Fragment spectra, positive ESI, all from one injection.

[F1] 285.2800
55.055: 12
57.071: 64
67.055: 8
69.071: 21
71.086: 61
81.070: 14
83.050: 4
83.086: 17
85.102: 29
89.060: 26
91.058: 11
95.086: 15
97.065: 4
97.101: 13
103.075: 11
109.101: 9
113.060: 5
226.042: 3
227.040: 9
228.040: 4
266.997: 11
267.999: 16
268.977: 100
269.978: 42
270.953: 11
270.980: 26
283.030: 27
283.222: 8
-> Ion formula probably C18H37O2+. Eluted at 1.5 min.
Peaks:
- 55.055 C4H7+
- 57.071 C4H9+
- 67.055 C5H7+
- 69.071 C5H9+
- 71.086 C5H11+
- 81.070 C6H9+
- 83.050 C5H7O+
- 83.086 C6H11+
- 85.102 C6H13+
- 95.086 C7H11+ (C11H26O2 lost)
- 97.101 C7H13+ (C11H24O2 lost)
- 103.075 C5H11O2+ (C13H26 lost)
- 109.101 C8H13+ (C10H24O2 lost)

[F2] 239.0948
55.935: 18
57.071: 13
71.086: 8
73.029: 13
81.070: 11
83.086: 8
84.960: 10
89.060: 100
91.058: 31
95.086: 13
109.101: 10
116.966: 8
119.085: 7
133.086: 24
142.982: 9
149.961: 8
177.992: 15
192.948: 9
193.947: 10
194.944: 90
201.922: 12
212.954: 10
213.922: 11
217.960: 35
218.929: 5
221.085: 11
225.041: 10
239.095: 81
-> Precursor loses H2O to 221.085. Fragments with one fitting formula: 109.101 C8H13+, 95.086 C7H11+, 89.060 C4H9O2+, 83.086 C6H11+, 81.070 C6H9+, 73.029 C3H5O2+, 71.086 C5H11+. Often a marker: 89.060 (polyethylene glycol unit); isomers are possible. Eluted at 2.0 min.

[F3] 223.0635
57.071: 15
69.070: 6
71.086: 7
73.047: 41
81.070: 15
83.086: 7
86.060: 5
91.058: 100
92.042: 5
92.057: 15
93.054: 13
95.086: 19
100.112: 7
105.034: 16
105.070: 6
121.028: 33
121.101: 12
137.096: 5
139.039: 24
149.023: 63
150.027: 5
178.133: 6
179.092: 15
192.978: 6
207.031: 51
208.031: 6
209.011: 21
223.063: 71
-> Fragments with one fitting formula: 105.070 C8H9+, 95.086 C7H11+, 93.054 C3H9O3+, 83.086 C6H11+, 81.070 C6H9+, 71.086 C5H11+, 69.070 C5H9+, 57.071 C4H9+. Eluted at 1.6 min.

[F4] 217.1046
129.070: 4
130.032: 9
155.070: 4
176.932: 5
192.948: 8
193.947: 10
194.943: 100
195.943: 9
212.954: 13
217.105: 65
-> Likely inorganic or metal-containing ion. Eluted at 2.0 min.

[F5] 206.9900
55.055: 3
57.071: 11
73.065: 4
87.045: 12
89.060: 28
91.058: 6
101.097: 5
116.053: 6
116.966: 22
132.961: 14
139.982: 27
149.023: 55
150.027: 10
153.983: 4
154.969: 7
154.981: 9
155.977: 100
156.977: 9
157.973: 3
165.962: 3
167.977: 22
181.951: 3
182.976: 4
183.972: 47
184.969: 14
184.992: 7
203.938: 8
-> Unassigned. Eluted at 2.1 min.

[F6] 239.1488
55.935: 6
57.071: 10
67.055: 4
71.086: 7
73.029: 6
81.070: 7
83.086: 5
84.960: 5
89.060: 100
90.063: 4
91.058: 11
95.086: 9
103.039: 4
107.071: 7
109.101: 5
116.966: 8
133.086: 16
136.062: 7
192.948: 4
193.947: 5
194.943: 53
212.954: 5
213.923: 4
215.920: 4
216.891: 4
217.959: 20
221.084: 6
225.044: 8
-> Tentatively pentaethylene glycol, OCCOCCOCCOCCOCCO (C10H22O6, [M+H]+). Class: Organooxygen compounds. Eluted at 1.7 min.
Candidates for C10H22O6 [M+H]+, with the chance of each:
- pentaethylene glycol, OCCOCCOCCOCCOCCO, p=0.58
- not listed, p=0.42
Peaks:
- 57.071 C4H9+ (C6H14O6 lost)
- 67.055 C5H7+ (C5H16O6 lost)
- 71.086 C5H11+ (C5H12O6 lost)
- 73.029 C3H5O2+ (C7H18O4 lost)
- 81.070 C6H9+ (C4H14O6 lost)
- 83.086 C6H11+ (C4H12O6 lost)
- 89.060 C4H9O2+ (C6H14O4 lost)
- 95.086 C7H11+ (C3H12O6 lost)
- 103.039 C4H7O3+ (C6H16O3 lost)
- 107.071 C4H11O3+ (C6H12O3 lost)
- 109.101 C8H13+ (C2H10O6 lost)
- 133.086 C6H13O3+ (C4H10O3 lost)

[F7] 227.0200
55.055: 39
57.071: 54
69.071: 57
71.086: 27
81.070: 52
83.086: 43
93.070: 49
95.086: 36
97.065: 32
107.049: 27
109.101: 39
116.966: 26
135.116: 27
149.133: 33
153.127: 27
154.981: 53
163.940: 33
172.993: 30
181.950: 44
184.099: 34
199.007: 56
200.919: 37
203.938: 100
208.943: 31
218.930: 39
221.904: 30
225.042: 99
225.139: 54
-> Fragments with one fitting formula: 107.049 C7H7O+. Eluted at 1.8 min.

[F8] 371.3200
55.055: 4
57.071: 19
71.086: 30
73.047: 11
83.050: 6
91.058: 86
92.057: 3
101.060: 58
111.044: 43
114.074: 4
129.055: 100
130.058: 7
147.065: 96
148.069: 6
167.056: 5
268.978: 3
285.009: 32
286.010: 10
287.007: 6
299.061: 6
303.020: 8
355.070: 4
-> Fragments with one fitting formula: 129.055 C6H9O3+, 111.044 C6H7O2+, 101.060 C5H9O2+, 83.050 C5H7O+, 71.086 C5H11+. Eluted at 1.6 min.

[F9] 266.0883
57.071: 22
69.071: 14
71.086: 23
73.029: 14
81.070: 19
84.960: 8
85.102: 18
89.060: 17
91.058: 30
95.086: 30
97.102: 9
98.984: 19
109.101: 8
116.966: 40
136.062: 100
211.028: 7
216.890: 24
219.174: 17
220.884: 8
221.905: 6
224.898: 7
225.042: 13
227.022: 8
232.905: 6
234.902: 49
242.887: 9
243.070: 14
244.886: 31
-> Fragments with one fitting formula: 136.062 C5H6N5+, 95.086 C7H11+, 89.060 C4H9O2+, 73.029 C3H5O2+. Often a marker: 136.062 (protonated adenine), 89.060 (polyethylene glycol unit); isomers are possible. Eluted at 1.6 min.

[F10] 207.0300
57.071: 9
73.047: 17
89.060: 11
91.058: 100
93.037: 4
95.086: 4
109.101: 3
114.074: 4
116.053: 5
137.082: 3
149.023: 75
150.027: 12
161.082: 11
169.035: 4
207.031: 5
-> No confident match or formula. Eluted at 1.6 min.

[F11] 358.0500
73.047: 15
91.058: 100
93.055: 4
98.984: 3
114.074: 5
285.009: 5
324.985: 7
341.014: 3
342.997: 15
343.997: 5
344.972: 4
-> Formula candidates: C14H17NO6PS+ 0.31. Eluted at 1.9 min.

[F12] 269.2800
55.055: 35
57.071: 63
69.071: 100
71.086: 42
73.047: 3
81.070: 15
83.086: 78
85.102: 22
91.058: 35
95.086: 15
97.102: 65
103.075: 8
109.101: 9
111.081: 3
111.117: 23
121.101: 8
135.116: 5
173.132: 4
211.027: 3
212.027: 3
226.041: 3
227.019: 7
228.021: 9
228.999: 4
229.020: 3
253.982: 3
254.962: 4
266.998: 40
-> Fragments with one fitting formula: 69.071 C5H9+, 57.071 C4H9+, 55.055 C4H7+. Eluted at 1.6 min.

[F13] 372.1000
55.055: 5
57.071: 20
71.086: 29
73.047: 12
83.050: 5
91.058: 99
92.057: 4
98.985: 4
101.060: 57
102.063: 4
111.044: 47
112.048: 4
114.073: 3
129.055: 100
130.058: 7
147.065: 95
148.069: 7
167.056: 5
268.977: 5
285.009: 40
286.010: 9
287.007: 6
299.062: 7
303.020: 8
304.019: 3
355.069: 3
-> Fragments with one fitting formula: 129.055 C6H9O3+, 111.044 C6H7O2+, 101.060 C5H9O2+, 71.086 C5H11+. Eluted at 2.1 min.

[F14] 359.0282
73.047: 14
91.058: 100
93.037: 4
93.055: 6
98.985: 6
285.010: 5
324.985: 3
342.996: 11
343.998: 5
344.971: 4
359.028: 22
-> Fragments with one fitting formula: 93.055 C3H9O3+. Formula candidates: C14H16ClN2O3S2+ 0.14. Eluted at 1.9 min.

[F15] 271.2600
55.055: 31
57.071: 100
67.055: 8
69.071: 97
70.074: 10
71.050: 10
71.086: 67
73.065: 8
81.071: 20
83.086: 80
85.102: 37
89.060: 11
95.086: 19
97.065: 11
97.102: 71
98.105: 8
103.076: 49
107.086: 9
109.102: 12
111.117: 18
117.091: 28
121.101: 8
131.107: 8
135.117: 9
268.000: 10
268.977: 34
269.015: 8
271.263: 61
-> Fragments with one fitting formula: 71.086 C5H11+, 71.050 C4H7O+, 69.071 C5H9+, 67.055 C5H7+. Eluted at 1.5 min.

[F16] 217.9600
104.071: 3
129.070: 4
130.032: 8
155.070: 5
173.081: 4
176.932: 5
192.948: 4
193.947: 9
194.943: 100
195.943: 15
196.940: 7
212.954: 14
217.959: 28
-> Likely inorganic or metal-containing ion. Eluted at 1.9 min.

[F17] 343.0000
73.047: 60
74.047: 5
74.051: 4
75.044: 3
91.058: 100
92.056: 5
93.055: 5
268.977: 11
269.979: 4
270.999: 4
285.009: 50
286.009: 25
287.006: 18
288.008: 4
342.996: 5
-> Likely metal adduct ion. Eluted at 1.5 min.

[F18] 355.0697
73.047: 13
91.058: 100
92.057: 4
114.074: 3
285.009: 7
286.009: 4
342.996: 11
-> Likely siloxane background ion. Eluted at 1.9 min.

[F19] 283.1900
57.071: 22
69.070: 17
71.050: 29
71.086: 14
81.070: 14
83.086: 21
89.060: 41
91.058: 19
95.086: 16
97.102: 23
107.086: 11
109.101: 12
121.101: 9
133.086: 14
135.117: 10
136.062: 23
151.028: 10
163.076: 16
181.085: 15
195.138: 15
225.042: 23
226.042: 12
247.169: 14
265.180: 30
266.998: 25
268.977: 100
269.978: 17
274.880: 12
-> Ion C16H27O4+, likely [M+H]+ of C16H26O4; structure open. Eluted at 1.8 min.

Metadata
Species: Theonella swinhoei
Mass spectrometer: Q Exactive
Preparation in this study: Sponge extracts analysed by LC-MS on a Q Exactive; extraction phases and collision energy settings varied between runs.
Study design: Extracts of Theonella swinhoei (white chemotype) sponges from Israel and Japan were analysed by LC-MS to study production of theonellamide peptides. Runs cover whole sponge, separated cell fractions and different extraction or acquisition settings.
Project: Theonella swinhoei (white chemotype)
Accession: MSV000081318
